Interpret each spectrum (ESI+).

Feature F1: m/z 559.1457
- 309.0394 <17> (C17H9O6+)
- 391.0812 <17> (C22H15O7+)
- 409.0917 <32> (C22H17O8+)
- 421.0923 <23> (C23H17O8+)
- 439.1024 <83> (C23H19O9+)
- 463.1033 <23> (C25H19O9+)
- 513.1393 <19> (C26H25O11+)
- 523.1237 <33> (C27H23O11+)
- 541.1342 <100> (C27H25O12+)
- 559.1442 <35> (C27H27O13+ (precursor))
Call: Ion formula probably C27H27O13+. Retention time: 301 s.

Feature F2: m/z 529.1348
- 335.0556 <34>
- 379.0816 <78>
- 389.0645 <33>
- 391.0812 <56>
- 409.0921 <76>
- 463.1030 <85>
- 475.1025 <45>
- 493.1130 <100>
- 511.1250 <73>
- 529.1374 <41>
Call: Losses from the precursor: H2O to 511.1250. Retention time: 293 s.

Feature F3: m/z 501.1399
- 295.0600 <9> (C17H11O5+)
- 349.0707 <11> (C20H13O6+)
- 379.0812 <18> (C21H15O7+)
- 381.0970 <51> (C21H17O7+)
- 393.0973 <12> (C22H17O7+)
- 411.1074 <18> (C22H19O8+)
- 435.1076 <75> (C24H19O8+)
- 447.1078 <25> (C25H19O8+)
- 465.1181 <100> (C25H21O9+)
- 483.1293 <11> (C25H23O10+)
Call: Ion formula probably C25H25O11+. Retention time: 297 s.

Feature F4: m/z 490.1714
- 85.0290 <3>
- 250.0857 <13> (C16H12NO2+)
- 278.0812 <100> (C17H12NO3+)
- 310.1074 <76> (C18H16NO4+)
- 328.1180 <53> (C18H18NO5+)
Call: Ion C24H28NO10+, likely [M+H]+ of C24H27NO10; structure open. Retention time: 304 s.

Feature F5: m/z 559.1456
- 309.0397 <18> (C17H9O6+)
- 391.0812 <18> (C22H15O7+)
- 409.0919 <38> (C22H17O8+)
- 421.0921 <26> (C23H17O8+)
- 439.1024 <88> (C23H19O9+)
- 463.1034 <27> (C25H19O9+)
- 513.1394 <19> (C26H25O11+)
- 523.1241 <36> (C27H23O11+)
- 541.1342 <100> (C27H25O12+)
- 559.1439 <34> (C27H27O13+ (precursor))
Call: Ion formula probably C27H27O13+. Another ion of the same compound would help confirm this. Retention time: 300 s.

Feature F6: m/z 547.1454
- 365.1024 <32> (C21H17O6+)
- 367.0812 <37> (C20H15O7+)
- 379.0813 <20> (C21H15O7+)
- 405.0971 <28> (C23H17O7+)
- 419.1143 <20>
- 427.1023 <44> (C22H19O9+)
- 431.1132 <27> (C25H19O7+)
- 449.1252 <35>
- 481.1132 <55> (C25H21O10+)
- 511.1235 <100> (C26H23O11+)
Call: Ion C26H27O13+, likely [M+H]+ of C26H26O13; structure open. Retention time: 292 s.

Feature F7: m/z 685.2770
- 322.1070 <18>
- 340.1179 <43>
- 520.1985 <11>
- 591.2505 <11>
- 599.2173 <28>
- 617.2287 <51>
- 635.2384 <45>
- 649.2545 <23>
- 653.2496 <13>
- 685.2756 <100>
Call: Tentative formulas, best first: C38H41N2O10+ (score 0.09, explains 92%). Retention time: 304 s.

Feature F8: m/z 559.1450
- 309.0393 <16> (C17H9O6+)
- 391.0814 <17> (C22H15O7+)
- 409.0912 <30> (C22H17O8+)
- 421.0926 <24> (C23H17O8+)
- 439.1024 <80> (C23H19O9+)
- 463.1056 <19>
- 513.1389 <17> (C26H25O11+)
- 523.1241 <31> (C27H23O11+)
- 541.1339 <100> (C27H25O12+)
- 559.1423 <32> (C27H27O13+ (precursor))
Call: Ion formula probably C27H27O13+. Retention time: 302 s.

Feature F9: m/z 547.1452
- 325.0696 <20>
- 379.0807 <39> (C21H15O7+)
- 391.0804 <62>
- 409.0917 <78> (C22H17O8+)
- 427.1016 <48> (C22H19O9+)
- 463.1024 <32> (C25H19O9+)
- 481.1122 <83> (C25H21O10+)
- 493.1122 <64> (C26H21O10+)
- 511.1220 <100>
- 529.1319 <27>
Call: Ion C26H27O13+, likely [M+H]+ of C26H26O13; structure open. Likely class: Flavonoids. Retention time: 299 s.
Possible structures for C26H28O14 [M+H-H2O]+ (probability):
Schaftoside, O=c1cc(-c2ccc(O)cc2)oc2c(C3OCC(O)C(O)C3O)c(O)c(C3OC(CO)C(O)C(O)C3O)c(O)c12, p=0.09
Isoschaftoside, O=c1cc(-c2ccc(O)cc2)oc2c(C3OC(CO)C(O)C(O)C3O)c(O)c(C3OCC(O)C(O)C3O)c(O)c12, p=0.04
none of these, p=0.87

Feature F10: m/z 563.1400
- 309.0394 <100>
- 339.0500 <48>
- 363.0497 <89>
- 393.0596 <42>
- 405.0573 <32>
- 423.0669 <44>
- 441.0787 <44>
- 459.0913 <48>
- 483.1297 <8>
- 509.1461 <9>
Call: Ion formula probably C26H27O14+. Retention time: 300 s.

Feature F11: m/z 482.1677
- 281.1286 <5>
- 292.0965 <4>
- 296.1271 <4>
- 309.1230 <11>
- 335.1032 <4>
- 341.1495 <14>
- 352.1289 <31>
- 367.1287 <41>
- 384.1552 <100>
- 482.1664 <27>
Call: Likely iron adduct ion: FeC18H36NO10+. Retention time: 298 s.

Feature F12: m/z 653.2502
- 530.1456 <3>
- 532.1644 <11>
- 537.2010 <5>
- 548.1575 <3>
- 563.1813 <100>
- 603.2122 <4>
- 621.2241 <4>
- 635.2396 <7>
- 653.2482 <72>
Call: Tentative formulas, best first: C35H39F2N2O6S+ (score 0.86, explains 93%); C37H37N2O9+ (score 0.14, explains 86%). The first would be C35H38F2N2O6S as [M+H]+. Under C35H39F2N2O6S+: fragment formulas: 635.2396 C35H37F2N2O5S+, 621.2241 C34H35F2N2O5S+, 563.1813 C31H29F2N2O4S+. Retention time: 305 s.

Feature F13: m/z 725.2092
- 131.0493 <100> (C9H7O+)
- 191.0700 <12> (C11H11O3+)
- 293.1026 <18> (C15H17O6+)
- 337.0720 <10> (C19H13O6+)
- 455.1102 <8>
- 485.1240 <8> (C28H21O8+)
- 509.1243 <10>
- 575.1496 <9>
- 587.1575 <9>
- 629.1637 <11>
Call: Ion C36H37O16+, likely [M+H]+ of C36H36O16; structure open. This scan alone may not settle the call. Retention time: 306 s.

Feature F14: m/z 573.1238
- 423.0705 <100> (C22H15O9+)
- 435.0706 <17> (C23H15O9+)
- 453.0804 <33>
- 477.0812 <84> (C25H17O10+)
- 489.0804 <11>
- 501.0816 <24> (C27H17O10+)
- 507.0901 <26>
- 519.0904 <24>
- 537.1020 <26> (C27H21O12+)
- 555.1080 <13>
Call: Ion C27H25O14+, likely [M+H]+ of C27H24O14; structure open. Retention time: 292 s.

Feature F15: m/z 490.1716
- 85.0289 <3>
- 250.0861 <12> (C16H12NO2+)
- 278.0811 <100> (C17H12NO3+)
- 310.1071 <69> (C18H16NO4+)
- 328.1178 <47> (C18H18NO5+)
Call: Ion C24H28NO10+, likely [M+H]+ of C24H27NO10; structure open. Retention time: 302 s.

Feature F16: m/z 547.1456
- 365.1021 <24> (C21H17O6+)
- 367.0815 <37> (C20H15O7+)
- 405.0974 <30> (C23H17O7+)
- 419.1136 <23> (C24H19O7+)
- 427.1021 <43> (C22H19O9+)
- 431.1134 <22> (C25H19O7+)
- 449.1251 <29>
- 467.1349 <19> (C25H23O9+)
- 481.1132 <75> (C25H21O10+)
- 511.1237 <100> (C26H23O11+)
Call: Ion C26H27O13+, likely [M+H]+ of C26H26O13; structure open. Retention time: 296 s.

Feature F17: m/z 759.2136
- 519.1302 <44> (C28H23O10+)
- 543.1271 <39>
- 573.1400 <100>
- 585.1413 <32>
- 591.1490 <37> (C31H27O12+)
- 603.1487 <75>
- 621.1594 <47> (C32H29O13+)
- 645.1631 <31>
- 675.1696 <41> (C35H31O14+)
- 705.1832 <44> (C36H33O15+)
Call: Ion formula probably C36H39O18+. Retention time: 293 s.

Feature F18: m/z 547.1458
- 365.1026 <28> (C21H17O6+)
- 367.0814 <36> (C20H15O7+)
- 379.0814 <20> (C21H15O7+)
- 405.0971 <30> (C23H17O7+)
- 427.1026 <46> (C22H19O9+)
- 431.1135 <23> (C25H19O7+)
- 449.1255 <31>
- 481.1128 <59> (C25H21O10+)
- 511.1237 <100> (C26H23O11+)
- 529.1343 <21> (C26H25O12+)
Call: Ion C26H27O13+, likely [M+H]+ of C26H26O13; structure open. Retention time: 294 s.

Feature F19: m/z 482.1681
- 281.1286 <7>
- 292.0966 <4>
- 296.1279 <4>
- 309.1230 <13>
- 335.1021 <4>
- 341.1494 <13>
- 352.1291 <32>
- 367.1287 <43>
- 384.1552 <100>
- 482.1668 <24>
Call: Likely iron adduct ion: FeC18H36NO10+. Retention time: 297 s.

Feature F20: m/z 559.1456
- 325.0703 <16> (C18H13O6+)
- 339.0498 <14> (C18H11O7+)
- 393.0997 <15>
- 409.0920 <29> (C22H17O8+)
- 421.0920 <24> (C23H17O8+)
- 439.1024 <100> (C23H19O9+)
- 463.1035 <17> (C25H19O9+)
- 523.1233 <26> (C27H23O11+)
- 541.1342 <72> (C27H25O12+)
- 559.1418 <20> (C27H27O13+ (precursor))
Call: Ion formula probably C27H27O13+. Retention time: 297 s.

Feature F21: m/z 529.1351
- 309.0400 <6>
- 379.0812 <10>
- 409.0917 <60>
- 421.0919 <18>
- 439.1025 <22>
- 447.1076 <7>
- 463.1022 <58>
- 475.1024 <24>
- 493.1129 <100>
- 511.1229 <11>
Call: Tentative formulas, best first: C26H25O12+ (score 0.78, explains 85%). Under C26H25O12+: peaks explained: 511.1229 C26H23O11+, 493.1129 C26H21O10+, 475.1024 C26H19O9+, 463.1022 C25H19O9+, 447.1076 C25H19O8+, 439.1025 C23H19O9+, 421.0919 C23H17O8+, 409.0917 C22H17O8+, 379.0812 C21H15O7+, 309.0400 C17H9O6+. Retention time: 306 s.

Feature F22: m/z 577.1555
- 313.0708 <27> (C17H13O6+)
- 377.1024 <49> (C22H17O6+)
- 395.1127 <65> (C22H19O7+)
- 415.1020 <27> (C21H19O9+)
- 419.1142 <32> (C24H19O7+)
- 421.0925 <29>
- 457.1132 <87> (C23H21O10+)
- 497.1464 <100>
- 541.1346 <32> (C27H25O12+)
- 559.1433 <52>
Call: Ion C27H29O14+, likely [M+H]+ of C27H28O14; structure open. Likely class: Flavonoids. Retention time: 294 s.

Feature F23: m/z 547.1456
- 365.1019 <35> (C21H17O6+)
- 367.0811 <42> (C20H15O7+)
- 405.0967 <32> (C23H17O7+)
- 419.1124 <29> (C24H19O7+)
- 427.1023 <43> (C22H19O9+)
- 431.1128 <28> (C25H19O7+)
- 437.1230 <24> (C24H21O8+)
- 449.1246 <38> (C25H21O8+)
- 481.1128 <81> (C25H21O10+)
- 511.1235 <100> (C26H23O11+)
Call: Ion C26H27O13+, likely [M+H]+ of C26H26O13; structure open. Retention time: 295 s.

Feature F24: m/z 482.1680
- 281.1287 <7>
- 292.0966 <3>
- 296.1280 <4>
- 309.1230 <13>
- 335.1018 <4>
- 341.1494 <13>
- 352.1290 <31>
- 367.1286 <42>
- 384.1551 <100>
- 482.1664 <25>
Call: Likely iron adduct ion: FeC18H36NO10+. Retention time: 296 s.

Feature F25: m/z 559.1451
- 325.0700 <15> (C18H13O6+)
- 391.0801 <13>
- 393.1001 <15>
- 409.0915 <38> (C22H17O8+)
- 421.0919 <23> (C23H17O8+)
- 439.1026 <100> (C23H19O9+)
- 463.1030 <21> (C25H19O9+)
- 523.1248 <26> (C27H23O11+)
- 541.1340 <67> (C27H25O12+)
- 559.1414 <20> (C27H27O13+ (precursor))
Call: Ion formula probably C27H27O13+. Retention time: 299 s.

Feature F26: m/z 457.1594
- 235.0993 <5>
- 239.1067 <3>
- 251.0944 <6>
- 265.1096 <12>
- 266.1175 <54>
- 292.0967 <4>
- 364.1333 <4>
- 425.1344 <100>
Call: Likely iron adduct ion: FeC16H35NO10+. Retention time: 302 s.

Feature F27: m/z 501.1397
- 295.0594 <9> (C17H11O5+)
- 349.0702 <11> (C20H13O6+)
- 361.0699 <9>
- 379.0809 <15> (C21H15O7+)
- 381.0973 <52> (C21H17O7+)
- 393.0978 <12> (C22H17O7+)
- 411.1073 <17> (C22H19O8+)
- 435.1075 <59> (C24H19O8+)
- 447.1084 <21> (C25H19O8+)
- 465.1184 <100> (C25H21O9+)
Call: Ion formula probably C25H25O11+. Retention time: 298 s.

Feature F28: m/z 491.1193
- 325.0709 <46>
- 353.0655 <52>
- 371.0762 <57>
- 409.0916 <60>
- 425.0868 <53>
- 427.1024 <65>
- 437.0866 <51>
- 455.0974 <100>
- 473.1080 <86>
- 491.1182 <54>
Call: Likely metal adduct ion. Retention time: 294 s.

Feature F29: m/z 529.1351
- 349.0704 <48> (C20H13O6+)
- 379.0811 <88> (C21H15O7+)
- 391.0811 <85> (C22H15O7+)
- 409.0916 <100> (C22H17O8+)
- 433.0930 <47> (C24H17O8+)
- 463.1020 <87> (C25H19O9+)
- 475.1026 <45> (C26H19O9+)
- 493.1130 <90> (C26H21O10+)
- 511.1220 <77>
- 529.1346 <41> (C26H25O12+ (precursor))
Call: Ion formula probably C26H25O12+. Another ion of the same compound would help confirm this. Retention time: 294 s.

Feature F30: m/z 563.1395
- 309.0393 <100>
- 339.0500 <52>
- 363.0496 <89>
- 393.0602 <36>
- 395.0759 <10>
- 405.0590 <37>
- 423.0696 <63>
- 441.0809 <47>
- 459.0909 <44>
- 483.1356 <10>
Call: Ion formula probably C26H27O14+. Retention time: 302 s.

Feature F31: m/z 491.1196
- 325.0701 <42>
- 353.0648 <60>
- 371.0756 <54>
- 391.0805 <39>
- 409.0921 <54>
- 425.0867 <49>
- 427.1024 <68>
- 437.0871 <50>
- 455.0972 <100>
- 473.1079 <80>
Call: Likely metal adduct ion. Retention time: 295 s.

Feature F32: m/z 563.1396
- 405.0979 <41> (C23H17O7+)
- 423.1079 <65> (C23H19O8+)
- 441.1186 <43> (C23H21O9+)
- 447.1072 <44> (C25H19O8+)
- 465.1180 <56> (C25H21O9+)
- 483.1286 <58> (C25H23O10+)
- 491.1340 <37>
- 509.1447 <100>
- 527.1556 <86>
- 545.1663 <33>
Call: Ion formula probably C26H27O14+. Retention time: 293 s.

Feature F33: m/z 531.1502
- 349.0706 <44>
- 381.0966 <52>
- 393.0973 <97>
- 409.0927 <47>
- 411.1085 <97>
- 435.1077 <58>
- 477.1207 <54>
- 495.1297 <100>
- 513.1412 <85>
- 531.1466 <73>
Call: Losses from the precursor: H2O to 513.1412, 2 H2O to 495.1297, 3 H2O to 477.1207. Tentative formulas, best first: C27H23N4O8+ (score 0.43, explains 96%). Retention time: 292 s.

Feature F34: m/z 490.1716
- 85.0290 <3>
- 250.0861 <12> (C16H12NO2+)
- 278.0812 <100> (C17H12NO3+)
- 310.1073 <68> (C18H16NO4+)
- 328.1179 <51> (C18H18NO5+)
Call: Ion C24H28NO10+, likely [M+H]+ of C24H27NO10; structure open. Retention time: 303 s.

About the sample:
Species: Erythrina herbacea
Instrument: Orbitrap Fusion
Study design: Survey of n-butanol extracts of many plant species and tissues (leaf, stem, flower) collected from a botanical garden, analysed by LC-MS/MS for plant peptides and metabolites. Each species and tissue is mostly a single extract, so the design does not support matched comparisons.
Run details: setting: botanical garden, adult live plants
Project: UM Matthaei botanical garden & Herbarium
